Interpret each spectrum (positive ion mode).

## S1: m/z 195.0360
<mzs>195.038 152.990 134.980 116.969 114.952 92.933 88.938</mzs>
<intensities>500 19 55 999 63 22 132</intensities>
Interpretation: Likely inorganic or metal-containing ion. Estimated probability 0.80. Retention 3.3 min.

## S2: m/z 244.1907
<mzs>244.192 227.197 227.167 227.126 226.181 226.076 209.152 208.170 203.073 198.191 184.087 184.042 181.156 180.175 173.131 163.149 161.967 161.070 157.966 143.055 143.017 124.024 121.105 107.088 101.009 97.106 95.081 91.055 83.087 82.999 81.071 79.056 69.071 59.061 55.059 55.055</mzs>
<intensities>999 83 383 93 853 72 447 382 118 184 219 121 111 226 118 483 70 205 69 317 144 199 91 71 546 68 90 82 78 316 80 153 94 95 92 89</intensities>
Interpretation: Likely formula C13H25NO3 ([M+H]+, ion C13H26NO3+). Retention 3.4 min.

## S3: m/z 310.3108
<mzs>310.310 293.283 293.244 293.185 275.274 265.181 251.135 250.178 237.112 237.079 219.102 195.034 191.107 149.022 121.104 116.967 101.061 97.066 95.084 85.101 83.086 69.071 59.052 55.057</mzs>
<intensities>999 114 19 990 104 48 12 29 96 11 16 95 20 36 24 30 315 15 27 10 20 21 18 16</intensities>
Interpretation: Ion formula C20H40NO+; adduct and structure open. This scan alone may not settle the call. Retention 3.8 min.

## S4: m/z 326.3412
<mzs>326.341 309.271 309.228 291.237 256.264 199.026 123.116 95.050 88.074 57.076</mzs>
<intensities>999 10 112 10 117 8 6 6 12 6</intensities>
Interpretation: Likely amylamine-C16:0, CCCCCCCCCCCCCCCC(=O)NCCCCC or a close isomer (C21H43NO, [M+H]+). Estimated probability 0.72. Retention 4.2 min.
Ranked candidates for C21H43NO [M+H]+: 22% amylamine-C16:0, CCCCCCCCCCCCCCCC(=O)NCCCCC; 78% not listed
Annotated peaks: 256.264 C16H34NO+ (loss of C5H10); 326.341 C21H44NO+ (precursor)

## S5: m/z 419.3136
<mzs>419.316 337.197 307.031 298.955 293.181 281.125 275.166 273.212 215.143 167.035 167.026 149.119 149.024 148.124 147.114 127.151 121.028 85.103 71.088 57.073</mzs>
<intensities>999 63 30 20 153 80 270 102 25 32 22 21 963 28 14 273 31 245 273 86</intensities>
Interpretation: Ranked ion formulas (unconfirmed): C26H43O4+ 0.17. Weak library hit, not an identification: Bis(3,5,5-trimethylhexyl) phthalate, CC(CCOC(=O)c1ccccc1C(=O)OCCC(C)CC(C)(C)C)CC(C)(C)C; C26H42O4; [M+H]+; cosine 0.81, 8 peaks. Retention 4.8 min.

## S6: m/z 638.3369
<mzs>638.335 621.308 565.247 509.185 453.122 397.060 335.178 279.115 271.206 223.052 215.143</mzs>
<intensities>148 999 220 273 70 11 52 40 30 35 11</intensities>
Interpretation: Ion formula probably C33H54NO7P2+. Estimated probability 0.59. Retention 5.0 min.
Ranked candidates for C33H50O7P2 [M+NH4]+: 39% CC(C)(C)c1ccc(OP2OCC3(CO2)COP(=O)(Oc2ccc(C(C)(C)C)cc2C(C)(C)C)OC3)c(C(C)(C)C)c1; 61% not listed
Annotated peaks: 453.122 C21H27O7P2+; 509.185 C25H35O7P2+; 565.247 C29H43O7P2+ (loss of C4H11N); 621.308 C33H51O7P2+ (loss of NH3); 638.335 C33H54NO7P2+ (precursor)

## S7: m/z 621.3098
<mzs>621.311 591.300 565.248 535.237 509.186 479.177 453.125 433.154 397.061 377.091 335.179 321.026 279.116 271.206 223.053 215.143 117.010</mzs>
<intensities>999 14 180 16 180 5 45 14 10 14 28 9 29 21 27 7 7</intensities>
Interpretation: Ion formula probably C33H51O7P2+. Estimated probability 0.62. Retention 5.0 min.
Ranked candidates for C33H50O7P2 [M+H]+: 39% CC(C)(C)c1ccc(OP2OCC3(CO2)COP(=O)(Oc2ccc(C(C)(C)C)cc2C(C)(C)C)OC3)c(C(C)(C)C)c1; 61% not listed
Annotated peaks: 271.206 C19H27O+; 377.091 C15H23O7P2+; 397.061 C17H19O7P2+; 433.154 C19H31O7P2+; 453.125 C21H27O7P2+; 509.186 C25H35O7P2+; 535.237 C28H41O6P2+ (loss of C5H10O); 565.248 C29H43O7P2+ (loss of C4H8); 591.300 C32H49O6P2+ (loss of CH2O); 621.311 C33H51O7P2+ (precursor)

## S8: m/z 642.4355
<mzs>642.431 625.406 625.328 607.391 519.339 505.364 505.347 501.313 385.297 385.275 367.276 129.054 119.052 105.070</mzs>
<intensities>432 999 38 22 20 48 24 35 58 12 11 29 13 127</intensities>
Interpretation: Ion formula probably C38H60NO7+. Estimated probability 0.51. Retention 5.1 min.
Ranked candidates for C38H56O7 [M+NH4]+: 10% CCCCCCCCCCCCCCCC(=O)OCC(O)C1OC(c2ccc(C)cc2)OC2COC(c3ccc(C)cc3)OC21 (in silico); 90% not listed
Annotated peaks: 105.070 C8H9+; 385.297 C22H41O5+; 625.406 C38H57O7+ (loss of NH3); 642.431 C38H60NO7+ (precursor)

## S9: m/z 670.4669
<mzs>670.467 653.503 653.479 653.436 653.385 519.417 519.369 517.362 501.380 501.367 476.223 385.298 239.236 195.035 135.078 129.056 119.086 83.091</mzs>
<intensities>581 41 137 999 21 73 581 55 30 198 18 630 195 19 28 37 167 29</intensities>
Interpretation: Ion formula probably C40H64NO7+. Estimated probability 0.62. Retention 5.2 min.
Annotated peaks: 119.086 C9H11+; 239.236 C16H31O+; 519.369 C31H51O6+; 519.417 C36H55O2+; 670.467 C40H64NO7+ (precursor)

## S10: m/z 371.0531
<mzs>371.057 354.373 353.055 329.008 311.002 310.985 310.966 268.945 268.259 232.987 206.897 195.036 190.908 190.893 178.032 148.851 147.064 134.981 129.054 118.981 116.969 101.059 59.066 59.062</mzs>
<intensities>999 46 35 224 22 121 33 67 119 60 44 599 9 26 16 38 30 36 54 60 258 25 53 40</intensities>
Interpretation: Mass differences fit C3H6 to 329.008. By mass alone: 59.062 C2H7N2+. Retention 7.3 min.

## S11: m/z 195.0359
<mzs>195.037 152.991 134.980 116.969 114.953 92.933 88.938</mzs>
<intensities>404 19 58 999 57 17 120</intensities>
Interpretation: Likely inorganic or metal-containing ion. Estimated probability 0.80. Retention 7.5 min.

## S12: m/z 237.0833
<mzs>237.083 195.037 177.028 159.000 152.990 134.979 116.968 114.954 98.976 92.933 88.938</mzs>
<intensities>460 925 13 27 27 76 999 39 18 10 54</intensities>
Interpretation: Reads as calcium adduct ion (CaC8H21O3S+). Estimated probability 0.93. Retention 7.6 min.

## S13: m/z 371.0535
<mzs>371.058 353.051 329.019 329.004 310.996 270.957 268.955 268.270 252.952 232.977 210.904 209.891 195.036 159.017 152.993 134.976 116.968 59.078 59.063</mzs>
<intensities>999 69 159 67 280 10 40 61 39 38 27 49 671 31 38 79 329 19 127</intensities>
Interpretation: Likely metal adduct ion. Estimated probability 0.78. Retention 7.8 min.

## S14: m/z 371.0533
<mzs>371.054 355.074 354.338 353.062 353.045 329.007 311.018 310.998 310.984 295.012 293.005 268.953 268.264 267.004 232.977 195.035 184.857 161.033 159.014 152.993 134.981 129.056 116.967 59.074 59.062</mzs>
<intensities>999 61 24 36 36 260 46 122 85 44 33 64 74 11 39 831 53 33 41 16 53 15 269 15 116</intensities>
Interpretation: Likely metal adduct ion. This scan alone may not settle the call. Estimated probability 0.69. Retention 8.0 min.

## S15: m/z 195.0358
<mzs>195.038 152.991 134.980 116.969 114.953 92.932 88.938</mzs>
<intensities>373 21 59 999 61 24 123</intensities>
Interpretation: Likely inorganic or metal-containing ion. Estimated probability 0.80. Retention 8.1 min.

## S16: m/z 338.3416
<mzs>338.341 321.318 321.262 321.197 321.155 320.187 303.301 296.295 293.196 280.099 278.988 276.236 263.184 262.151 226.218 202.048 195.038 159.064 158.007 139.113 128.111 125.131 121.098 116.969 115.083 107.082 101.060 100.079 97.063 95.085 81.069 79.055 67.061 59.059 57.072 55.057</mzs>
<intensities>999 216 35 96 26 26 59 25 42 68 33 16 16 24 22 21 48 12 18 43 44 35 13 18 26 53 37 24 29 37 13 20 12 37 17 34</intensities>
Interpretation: Ion formula probably C22H44NO+. Retention 9.6 min.

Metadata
Species: Homo sapiens
Run details: material: serum; treatment: aromatase inhibitor therapy; time: 3 months; clinical group: no significant arthralgia, stayed on therapy; method: positive mode
Title: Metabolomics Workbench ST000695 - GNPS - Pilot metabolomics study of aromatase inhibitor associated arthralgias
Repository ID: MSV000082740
